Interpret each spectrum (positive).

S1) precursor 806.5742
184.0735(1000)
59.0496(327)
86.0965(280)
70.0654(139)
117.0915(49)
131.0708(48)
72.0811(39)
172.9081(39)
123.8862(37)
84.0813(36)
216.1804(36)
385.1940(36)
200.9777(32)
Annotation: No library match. No formula scored well. Small ions: 86.0965 C5H12N+, 70.0654 C4H8N+, 59.0496 C3H7O+. RT = 6.2 min

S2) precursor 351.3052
351.3051(1000) (C26H39+ precursor)
189.1644(202) (C14H21+)
241.1957(120) (C18H25+)
187.1485(118) (C14H19+)
81.0700(93) (C6H9+)
109.1012(87) (C8H13+)
107.0856(84) (C8H11+)
123.1168(84) (C9H15+)
95.0856(80) (C7H11+)
135.1172(71) (C10H15+)
121.1015(70) (C9H13+)
119.0854(70) (C9H11+)
175.1481(66) (C13H19+)
161.1324(62) (C12H17+)
Annotation: Best ion formula, uncertain: C26H39+. RT = 6.7 min

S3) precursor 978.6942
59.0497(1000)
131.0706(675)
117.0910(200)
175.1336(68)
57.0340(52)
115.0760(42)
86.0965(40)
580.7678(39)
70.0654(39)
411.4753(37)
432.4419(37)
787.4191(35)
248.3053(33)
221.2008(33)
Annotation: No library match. No formula scored well. Small ions: 131.0706 C6H11O3+, 117.0910 C6H13O2+, 59.0497 C3H7O+, 57.0340 C3H5O+. RT = 6.7 min

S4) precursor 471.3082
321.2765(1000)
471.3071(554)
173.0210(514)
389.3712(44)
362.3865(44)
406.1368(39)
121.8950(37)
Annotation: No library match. Ranked ion formulas (unconfirmed): C27H44NaO5+ (score 0.08, explains 68%). RT = 7.1 min

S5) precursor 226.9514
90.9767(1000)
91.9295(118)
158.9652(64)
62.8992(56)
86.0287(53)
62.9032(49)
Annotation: Likely inorganic or metal-containing ion. RT = 9.1 min

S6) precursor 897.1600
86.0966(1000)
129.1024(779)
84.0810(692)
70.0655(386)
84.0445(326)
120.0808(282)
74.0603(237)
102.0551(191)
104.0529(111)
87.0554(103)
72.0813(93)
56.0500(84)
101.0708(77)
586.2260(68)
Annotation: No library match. No formula scored well. Small ions: 129.1024 C6H13N2O+, 120.0808 C8H10N+, 102.0551 C4H8NO2+, 101.0708 C4H9N2O+, 87.0554 C3H7N2O+, 86.0966 C5H12N+, 84.0810 C5H10N+, 84.0445 C4H6NO+, 74.0603 C3H8NO+, 72.0813 C4H10N+, 70.0655 C4H8N+, 56.0500 C3H6N+. Possible markers: 120.0808 (phenylalanine immonium), 86.0966 (leucine or isoleucine immonium), 84.0810 (lysine or pipecolate immonium). RT = 12.0 min

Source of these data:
Sample origin: Mus musculus
MS platform: Q Exactive
Method: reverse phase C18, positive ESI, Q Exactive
Material: gallbladder
Extract: methanol-water (1:1)
Project: ABX 3D Mouse Plates 1-16
Tags: 3DMouse
Accession: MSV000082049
